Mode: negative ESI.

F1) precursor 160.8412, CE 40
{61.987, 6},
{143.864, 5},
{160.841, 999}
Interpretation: Likely inorganic or metal-containing ion. A better scan would help confirm this. RT 6.0 min.

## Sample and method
Organism: Homo sapiens
Acquired on: Thermo Q Exactive HF-X Orbitrap
Study design: Untargeted metabolomics of ferroptosis-resistant gastric cancer cells (SNU-668, Erastin-resistant) with ESRP1 knocked down by shRNA versus non-targeting control shRNA. The study asks how loss of ESRP1 changes cell metabolism.
Sample metadata: strain: SNU-668 Erastin-resistant; material: gastric cancer cells; genotype: non-targeting control shRNA; method: negative ion mode; chromatography: Reversed phase; ACQUITY UPLC HSS T3 (100 x 2.1 mm, 1.8 µm)
Title: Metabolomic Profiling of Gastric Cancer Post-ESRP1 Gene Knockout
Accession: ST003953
